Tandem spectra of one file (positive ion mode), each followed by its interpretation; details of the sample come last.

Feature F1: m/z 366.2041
86.0965		100.00 <C5H12N+>
136.0760		77.59 <C8H10NO+>
72.0810		64.60 <C4H10N+>
70.0654		52.64 <C4H8N+>
173.1311		35.99
124.0759		34.59 <C7H10NO+>
207.1133		34.30 <C11H15N2O2+>
120.0808		33.25 <C8H10N+>
159.0938		30.93
110.0713		27.54 <C5H8N3+>
Assignment: Tentatively Ser-Ile-Phe, CCC(C)C(NC(=O)C(N)CO)C(=O)NC(Cc1ccccc1)C(=O)O or a related isomer (C18H27N3O5, [M+H]+). Class: Polypeptides. Estimated probability 0.51. Observed at 2.2 min.

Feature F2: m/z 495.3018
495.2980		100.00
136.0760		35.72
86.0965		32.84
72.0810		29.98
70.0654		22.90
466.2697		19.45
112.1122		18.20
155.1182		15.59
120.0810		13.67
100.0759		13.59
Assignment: Small ions: 120.0810 C8H10N+, 112.1122 C7H14N+, 86.0965 C5H12N+, 72.0810 C4H10N+, 70.0654 C4H8N+. Possible markers: 120.0810 (phenylalanine immonium), 86.0965 (leucine or isoleucine immonium), 70.0654 (proline immonium). Observed at 2.1 min.

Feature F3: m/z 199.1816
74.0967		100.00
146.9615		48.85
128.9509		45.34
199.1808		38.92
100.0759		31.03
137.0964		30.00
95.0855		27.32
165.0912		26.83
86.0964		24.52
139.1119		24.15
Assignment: Best ion formula, uncertain: C11H23N2O+. This scan alone may not settle the call. Observed at 2.2 min.

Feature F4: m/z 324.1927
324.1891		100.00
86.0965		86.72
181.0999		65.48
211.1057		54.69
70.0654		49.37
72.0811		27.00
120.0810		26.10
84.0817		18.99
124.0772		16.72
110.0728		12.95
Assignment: Small ions: 120.0810 C8H10N+, 86.0965 C5H12N+, 84.0817 C5H10N+, 72.0811 C4H10N+, 70.0654 C4H8N+. Possible markers: 120.0810 (phenylalanine immonium), 86.0965 (leucine or isoleucine immonium), 84.0817 (lysine or pipecolate immonium). Observed at 2.3 min.

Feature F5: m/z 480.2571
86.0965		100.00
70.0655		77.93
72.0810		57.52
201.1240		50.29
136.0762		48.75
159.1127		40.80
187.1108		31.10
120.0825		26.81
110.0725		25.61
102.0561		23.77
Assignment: Small ions: 102.0561 C4H8NO2+, 86.0965 C5H12N+, 72.0810 C4H10N+, 70.0655 C4H8N+. Possible markers: 86.0965 (leucine or isoleucine immonium), 70.0655 (proline immonium). Observed at 2.1 min.

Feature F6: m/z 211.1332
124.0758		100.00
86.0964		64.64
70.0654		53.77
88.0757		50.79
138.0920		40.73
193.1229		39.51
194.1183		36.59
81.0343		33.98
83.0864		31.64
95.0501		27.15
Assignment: Losses from the precursor: H2O to 193.1229. Small ions: 138.0920 C8H12NO+, 95.0501 C6H7O+, 88.0757 C4H10NO+, 86.0964 C5H12N+, 83.0864 C6H11+, 81.0343 C5H5O+. Possible markers: 86.0964 (leucine or isoleucine immonium). Observed at 2.2 min.

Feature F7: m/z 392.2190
70.0654		100.00 <C4H8N+>
149.0234		84.91 <C8H5O3+>
229.1545		64.94 <C11H21N2O3+>
86.0965		52.25 <C5H12N+>
128.1072		50.88 <C7H14NO+>
136.0760		38.43 <C8H10NO+>
72.0810		29.49 <C4H10N+>
273.1804		25.46 <C13H25N2O4+>
233.1286		19.31 <C13H17N2O2+>
120.0809		18.10 <C8H10N+>
Assignment: Tentatively Tyr-Pro-Ile, CCC(C)C(NC(=O)C1CCCN1C(=O)C(N)Cc1ccc(O)cc1)C(=O)O or a related isomer (C20H29N3O5, [M+H]+). Estimated probability 0.50. Observed at 2.2 min.

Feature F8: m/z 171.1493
171.1492		100.00 <precursor>
89.0710		72.95 <C3H9N2O+>
72.0446		48.85 <C3H6NO+>
150.0143		37.67
148.9771		31.81
86.0973		22.92 <C5H12N+>
122.0194		16.96
83.0864		11.90 <C6H11+>
130.9669		10.09
125.9612		9.92
Assignment: Tentatively 3-Cyclohexyl-1,1-dimethylurea, CN(C)C(=O)NC1CCCCC1 (C9H18N2O, [M+H]+). Estimated probability 0.61. Observed at 2.3 min.
Chance of each structure for C9H18N2O [M+H]+: 3-Cyclohexyl-1,1-dimethylurea, CN(C)C(=O)NC1CCCCC1: 61%; not listed: 39%

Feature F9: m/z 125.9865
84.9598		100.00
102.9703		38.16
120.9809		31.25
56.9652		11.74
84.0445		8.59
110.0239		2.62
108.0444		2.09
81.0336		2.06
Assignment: Likely calcium adduct ion: CaC3H4NO2+. Estimated probability 0.65. Observed at 2.1 min.

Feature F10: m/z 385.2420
70.0654		100.00 <C4H8N+>
215.1391		57.67 <C10H19N2O3+>
229.1546		51.71 <C11H21N2O3+>
120.0809		43.21 <C8H10N+>
86.0965		39.75 <C5H12N+>
177.1023		27.47 <C10H13N2O+>
72.0811		19.95 <C4H10N+>
129.1024		16.80 <C6H13N2O+>
102.0914		16.65 <C5H12NO+>
136.0759		13.92 <C8H10NO+>
Assignment: Ion C18H33N4O5+, likely [M+H]+ of C18H32N4O5; structure open. This scan alone may not settle the call. Estimated probability 0.79. Observed at 2.1 min.

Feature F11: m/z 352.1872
136.0759		100.00 <C8H10NO+>
86.0965		77.88 <C5H12N+>
193.1004		66.31 <C15H13+>
70.0654		53.71 <C4H8N+>
120.0810		52.69 <C8H10N+>
72.0810		29.22 <C4H10N+>
207.1164		27.37 <C16H15+>
253.1563		22.89 <C13H21N2O3+>
84.0809		16.39 <C5H10N+>
129.1028		14.72 <C6H13N2O+>
Assignment: Tentatively Gly-Tyr-Ile, CCC(C)C(NC(=O)C(Cc1ccc(O)cc1)NC(=O)CN)C(=O)O or a related isomer (C17H25N3O5, [M+H]+). Estimated probability 0.52. Observed at 2.1 min.
Chance of each structure for C17H25N3O5 [M+H]+: Gly-Tyr-Ile, CCC(C)C(NC(=O)C(Cc1ccc(O)cc1)NC(=O)CN)C(=O)O: 8%; Gly-Tyr-Leu, CC(C)CC(NC(=O)C(Cc1ccc(O)cc1)NC(=O)CN)C(=O)O: 5%; Gly-Leu-Tyr, CC(C)CC(NC(=O)CN)C(=O)NC(Cc1ccc(O)cc1)C(=O)O: 4%; not listed: 83%

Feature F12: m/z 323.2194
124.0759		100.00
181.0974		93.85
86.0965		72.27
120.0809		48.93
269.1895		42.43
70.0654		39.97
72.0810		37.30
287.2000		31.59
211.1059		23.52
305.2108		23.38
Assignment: Losses from the precursor: H2O to 305.2108, 2 H2O to 287.2000, 3 H2O to 269.1895. Small ions: 120.0809 C8H10N+, 86.0965 C5H12N+, 72.0810 C4H10N+, 70.0654 C4H8N+. Possible markers: 120.0809 (phenylalanine immonium), 86.0965 (leucine or isoleucine immonium), 70.0654 (proline immonium). Observed at 2.2 min.

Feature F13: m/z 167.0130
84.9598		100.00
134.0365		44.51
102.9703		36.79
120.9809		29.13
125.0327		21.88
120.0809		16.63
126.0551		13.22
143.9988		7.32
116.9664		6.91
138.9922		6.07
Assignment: Likely calcium adduct ion: CaC5H7N2O2+. This scan alone may not settle the call. Estimated probability 0.87. Observed at 2.2 min.

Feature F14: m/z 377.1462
243.0873		100.00
377.1457		97.71 <precursor>
86.0965		44.38 <C5H12N+>
70.0654		39.09 <C4H8N+>
323.1964		24.05
72.0810		18.13 <C4H10N+>
244.0907		17.53
69.0338		13.64 <C4H5O+>
120.0824		13.61
84.0810		10.55 <C5H10N+>
Assignment: Likely Riboflavin, Cc1cc2nc3c(=O)[nH]c(=O)nc-3n(CC(O)C(O)C(O)CO)c2cc1C (C17H20N4O6, [M+H]+). Class: Pteridines and derivatives. Estimated probability 0.82. Observed at 2.1 min.
Chance of each structure for C17H20N4O6 [M+H]+: Riboflavin, Cc1cc2nc3c(=O)[nH]c(=O)nc-3n(CC(O)C(O)C(O)CO)c2cc1C: 82%; Cc1cc2nc3[nH]c(=O)n(CC(O)C(O)C(O)CO)c(=O)c3nc2cc1C: 4%; not listed: 14%

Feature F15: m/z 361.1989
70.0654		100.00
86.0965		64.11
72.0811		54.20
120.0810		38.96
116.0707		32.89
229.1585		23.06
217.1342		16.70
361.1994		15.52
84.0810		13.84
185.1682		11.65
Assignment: Losses from the precursor: C5H8O4 to 229.1585, C6H8O6 to 185.1682. Small ions: 120.0810 C8H10N+, 116.0707 C5H10NO2+, 86.0965 C5H12N+, 84.0810 C5H10N+, 72.0811 C4H10N+, 70.0654 C4H8N+. Possible markers: 120.0810 (phenylalanine immonium), 86.0965 (leucine or isoleucine immonium), 70.0654 (proline immonium). Observed at 2.1 min.

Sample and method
Sample origin: Mus musculus
Instrument: Q-Exactive
Study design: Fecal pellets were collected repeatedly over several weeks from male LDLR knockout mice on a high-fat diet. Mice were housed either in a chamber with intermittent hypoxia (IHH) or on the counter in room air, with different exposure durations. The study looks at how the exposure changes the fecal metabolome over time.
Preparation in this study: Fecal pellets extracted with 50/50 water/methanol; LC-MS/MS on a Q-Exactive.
Sample metadata: dose: 8 weeks; setting: On counter; cage: 3; latitude and longitude as deposited: 32.84 N, 117.26 W; genotype: LDLR knockout; extract: 50/50 water/methanol; treatment: room air control; time: collection 8; medium: high-fat diet; material: feces
Project: Mouse Fecal Metabolites
Tags: Mouse, Fecal, Feces
